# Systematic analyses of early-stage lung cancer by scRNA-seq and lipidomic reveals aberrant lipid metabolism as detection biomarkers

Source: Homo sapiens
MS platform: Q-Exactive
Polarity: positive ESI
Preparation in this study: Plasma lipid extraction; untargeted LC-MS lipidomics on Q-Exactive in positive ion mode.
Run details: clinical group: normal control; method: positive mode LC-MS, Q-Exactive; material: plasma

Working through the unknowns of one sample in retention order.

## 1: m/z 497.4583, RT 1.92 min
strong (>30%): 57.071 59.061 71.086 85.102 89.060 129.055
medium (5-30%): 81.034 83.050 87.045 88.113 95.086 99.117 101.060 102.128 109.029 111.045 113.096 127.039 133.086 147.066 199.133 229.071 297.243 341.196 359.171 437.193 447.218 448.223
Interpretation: Ion formula C31H61O4+; adduct and structure open. This scan alone may not settle the call.
Peak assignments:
- 57.071 C4H9+
- 71.086 C5H11+
- 81.034 C5H5O+
- 83.050 C5H7O+
- 85.102 C6H13+
- 87.045 C4H7O2+
- 95.086 C7H11+
- 99.117 C7H15+
- 101.060 C5H9O2+
- 109.029 C6H5O2+
- 111.045 C6H7O2+
- 113.096 C7H13O+
- 127.039 C6H7O3+
- 129.055 C6H9O3+
- 147.066 C6H11O4+
- 199.133 C11H19O3+
- 297.243 C18H33O3+

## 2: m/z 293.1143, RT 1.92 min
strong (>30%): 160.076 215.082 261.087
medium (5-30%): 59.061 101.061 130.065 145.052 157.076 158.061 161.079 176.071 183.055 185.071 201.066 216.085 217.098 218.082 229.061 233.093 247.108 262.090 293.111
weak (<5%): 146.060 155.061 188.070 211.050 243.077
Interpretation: Reads as calcium adduct ion (CaC11H22N2O3Na+).

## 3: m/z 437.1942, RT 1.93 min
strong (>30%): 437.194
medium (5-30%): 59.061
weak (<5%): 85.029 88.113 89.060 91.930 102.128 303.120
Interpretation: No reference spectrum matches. No confident formula. By mass alone: 102.128 C6H16N+, 88.113 C5H14N+, 85.029 C4H5O2+, 59.061 C2H7N2+.

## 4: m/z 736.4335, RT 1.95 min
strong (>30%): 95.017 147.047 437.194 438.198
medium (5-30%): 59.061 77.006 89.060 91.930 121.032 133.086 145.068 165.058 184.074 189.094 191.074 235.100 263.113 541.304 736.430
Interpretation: Best ion formula, uncertain: C32H66NO17+. This scan alone may not settle the call.

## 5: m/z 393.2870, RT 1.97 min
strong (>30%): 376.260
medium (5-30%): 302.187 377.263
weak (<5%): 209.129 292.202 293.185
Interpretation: [M+NH4]+ of C21H33N3O3; best candidate, uncertain: CC(C)(C)C(=O)Nc1cc(NC(=O)C(C)(C)C)cc(NC(=O)C(C)(C)C)c1. Likely class: Benzene and substituted derivatives.
Chance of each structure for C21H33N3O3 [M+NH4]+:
- CC(C)(C)C(=O)Nc1cc(NC(=O)C(C)(C)C)cc(NC(=O)C(C)(C)C)c1 67%
- N-[3,5-bis(2-methylbutanoylamino)phenyl]-2-methylbutanamide, CCC(C)C(=O)Nc1cc(NC(=O)C(C)CC)cc(NC(=O)C(C)CC)c1 5%
- other 28%
Peak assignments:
- 209.129 C11H17N2O2+
- 292.202 C16H26N3O2+
- 376.260 C21H34N3O3+ (NH3 lost)

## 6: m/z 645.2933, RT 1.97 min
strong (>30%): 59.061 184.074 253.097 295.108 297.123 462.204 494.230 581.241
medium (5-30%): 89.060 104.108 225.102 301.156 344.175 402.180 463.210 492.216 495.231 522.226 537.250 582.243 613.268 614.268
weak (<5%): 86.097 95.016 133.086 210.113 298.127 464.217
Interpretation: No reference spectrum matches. No confident formula. Neutral losses: CH4O to 613.268. By mass alone: 104.108 C5H14NO+, 89.060 C4H9O2+, 59.061 C2H7N2+.

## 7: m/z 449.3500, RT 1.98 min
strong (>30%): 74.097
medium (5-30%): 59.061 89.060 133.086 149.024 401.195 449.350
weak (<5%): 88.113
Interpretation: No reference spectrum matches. Candidate ion formulas, none certain: C25H45N4O3+ (85% of fragment height). By mass alone: 89.060 C4H9O2+, 74.097 C4H12N+, 59.061 C2H7N2+.

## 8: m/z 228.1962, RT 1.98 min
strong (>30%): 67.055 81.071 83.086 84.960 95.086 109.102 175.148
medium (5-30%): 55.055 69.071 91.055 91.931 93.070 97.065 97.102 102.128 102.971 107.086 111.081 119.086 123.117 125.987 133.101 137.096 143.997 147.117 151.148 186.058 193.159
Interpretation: C13H26NO2+; most likely C13H25NO2 as [M+H]+. No structure assigned.
Peak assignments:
- 55.055 C4H7+
- 67.055 C5H7+
- 69.071 C5H9+
- 81.071 C6H9+
- 83.086 C6H11+
- 91.055 C7H7+
- 93.070 C7H9+
- 95.086 C7H11+
- 97.065 C6H9O+
- 97.102 C7H13+
- 102.128 C6H16N+
- 107.086 C8H11+
- 109.102 C8H13+
- 111.081 C7H11O+
- 119.086 C9H11+
- 123.117 C9H15+
- 133.101 C10H13+ (C3H13NO2 lost)
- 147.117 C11H15+ (C2H11NO2 lost)
- 151.148 C11H19+ (C2H7NO2 lost)
- 175.148 C13H19+ (2 H2O + NH3 lost)
- 193.159 C13H21O+ (H2O + NH3 lost)

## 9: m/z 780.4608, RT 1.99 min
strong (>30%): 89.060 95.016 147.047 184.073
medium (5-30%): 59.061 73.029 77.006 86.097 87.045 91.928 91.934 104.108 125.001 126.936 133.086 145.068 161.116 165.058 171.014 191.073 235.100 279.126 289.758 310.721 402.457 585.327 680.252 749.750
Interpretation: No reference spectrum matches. No confident formula. By mass alone: 104.108 C5H14NO+, 89.060 C4H9O2+, 87.045 C4H7O2+, 86.097 C5H12N+, 73.029 C3H5O2+, 59.061 C2H7N2+. Commonly read as 104.108 (choline), 89.060 (polyethylene glycol unit), though other structures fit.

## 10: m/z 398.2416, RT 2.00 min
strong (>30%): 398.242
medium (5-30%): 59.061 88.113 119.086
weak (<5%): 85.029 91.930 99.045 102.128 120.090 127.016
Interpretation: Best ion formula, uncertain: C21H33N3NaO3+. This ion alone may not settle the call.
Peak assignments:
- 59.061 C2H7N2+
- 85.029 C4H5O2+
- 88.113 C5H14N+
- 99.045 C5H7O2+
- 102.128 C6H16N+
- 119.086 C9H11+
- 127.016 C7H4NaO+
- 398.242 C21H33N3NaO3+ precursor

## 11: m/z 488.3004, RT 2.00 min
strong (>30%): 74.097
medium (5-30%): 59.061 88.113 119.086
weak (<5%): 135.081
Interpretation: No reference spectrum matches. No confident formula. By mass alone: 119.086 C9H11+, 88.113 C5H14N+, 74.097 C4H12N+, 59.061 C2H7N2+.

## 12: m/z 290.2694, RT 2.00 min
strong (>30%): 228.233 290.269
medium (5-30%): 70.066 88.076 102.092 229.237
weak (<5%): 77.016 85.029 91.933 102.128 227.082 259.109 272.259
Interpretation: [M+H]+ of C16H35NO3; a weak lead is 2-[decyl-[2-(2-hydroxyethoxy)ethyl]amino]ethanol, CCCCCCCCCCN(CCO)CCOCCO or something close to it. Likely class: Organonitrogen compounds.
Chance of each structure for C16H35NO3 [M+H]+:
- 2-[decyl-[2-(2-hydroxyethoxy)ethyl]amino]ethanol, CCCCCCCCCCN(CCO)CCOCCO 68%
- other 32%
Peak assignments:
- 70.066 C4H8N+
- 85.029 C4H5O2+
- 88.076 C4H10NO+
- 102.092 C5H12NO+
- 102.128 C6H16N+
- 228.233 C14H30NO+ (C2H6O2 lost)
- 272.259 C16H34NO2+ (H2O lost)
- 290.269 C16H36NO3+ precursor

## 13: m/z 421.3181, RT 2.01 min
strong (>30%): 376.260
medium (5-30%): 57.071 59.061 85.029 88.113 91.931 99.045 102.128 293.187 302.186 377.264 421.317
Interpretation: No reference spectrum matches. Candidate ion formulas, none certain: C23H41N4O3+ (71% of fragment height). By mass alone: 102.128 C6H16N+, 88.113 C5H14N+, 85.029 C4H5O2+, 59.061 C2H7N2+, 57.071 C4H9+.

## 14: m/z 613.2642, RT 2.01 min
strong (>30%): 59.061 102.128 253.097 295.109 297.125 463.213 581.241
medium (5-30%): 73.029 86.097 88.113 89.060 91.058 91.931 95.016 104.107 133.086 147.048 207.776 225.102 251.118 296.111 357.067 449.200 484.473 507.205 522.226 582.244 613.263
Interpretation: C34H37N4O7+; most likely C34H36N4O7 as [M+H]+. No structure assigned. Likely class: Tetrapyrroles and derivatives.
Peak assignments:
- 59.061 C2H7N2+
- 73.029 C3H5O2+
- 86.097 C5H12N+
- 88.113 C5H14N+
- 102.128 C6H16N+
- 104.107 C5H14NO+
- 225.102 C14H13N2O+
- 251.118 C16H15N2O+
- 253.097 C15H13N2O2+
- 295.109 C17H15N2O3+
- 297.125 C17H17N2O3+
- 507.205 C30H27N4O4+
- 522.226 C28H32N3O7+ (C6H5N lost)
- 581.241 C33H33N4O6+ (CH4O lost)
- 613.263 C34H37N4O7+ precursor

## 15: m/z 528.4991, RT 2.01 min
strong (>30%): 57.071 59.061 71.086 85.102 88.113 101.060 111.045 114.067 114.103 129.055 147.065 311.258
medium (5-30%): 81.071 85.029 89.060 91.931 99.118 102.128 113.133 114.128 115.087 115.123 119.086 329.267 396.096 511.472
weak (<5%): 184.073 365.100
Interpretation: Ion formula C32H66NO4+; adduct and structure open. Likely class: Fatty Acyls.
Peak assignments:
- 57.071 C4H9+
- 71.086 C5H11+
- 81.071 C6H9+
- 85.029 C4H5O2+
- 85.102 C6H13+
- 99.118 C7H15+
- 101.060 C5H9O2+
- 111.045 C6H7O2+
- 113.133 C8H17+
- 119.086 C9H11+
- 129.055 C6H9O3+
- 147.065 C6H11O4+
- 511.472 C32H63O4+ (NH3 lost)

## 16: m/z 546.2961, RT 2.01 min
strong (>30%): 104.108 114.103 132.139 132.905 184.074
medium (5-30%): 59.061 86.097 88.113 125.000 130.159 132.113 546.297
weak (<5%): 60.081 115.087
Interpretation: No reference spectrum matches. No confident formula. By mass alone: 132.139 C7H18NO+, 132.113 C5H14N3O+, 130.159 C8H20N+, 104.108 C5H14NO+, 88.113 C5H14N+, 86.097 C5H12N+, 59.061 C2H7N2+. Commonly read as 104.108 (choline), though other structures fit.

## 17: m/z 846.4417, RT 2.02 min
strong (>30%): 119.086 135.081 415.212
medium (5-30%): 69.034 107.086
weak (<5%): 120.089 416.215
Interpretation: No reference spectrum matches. No confident formula. By mass alone: 119.086 C9H11+, 107.086 C8H11+, 69.034 C4H5O+.

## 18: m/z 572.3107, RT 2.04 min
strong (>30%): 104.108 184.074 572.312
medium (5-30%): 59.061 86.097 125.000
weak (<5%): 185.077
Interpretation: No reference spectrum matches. No confident formula. By mass alone: 104.108 C5H14NO+, 86.097 C5H12N+, 59.061 C2H7N2+. Commonly read as 104.108 (choline), though other structures fit.

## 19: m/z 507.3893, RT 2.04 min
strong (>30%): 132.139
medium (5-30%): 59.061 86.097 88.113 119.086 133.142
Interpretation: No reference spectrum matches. No confident formula. By mass alone: 132.139 C7H18NO+, 119.086 C9H11+, 88.113 C5H14N+, 86.097 C5H12N+, 59.061 C2H7N2+. Commonly read as 86.097 (leucine or isoleucine immonium), though other structures fit.
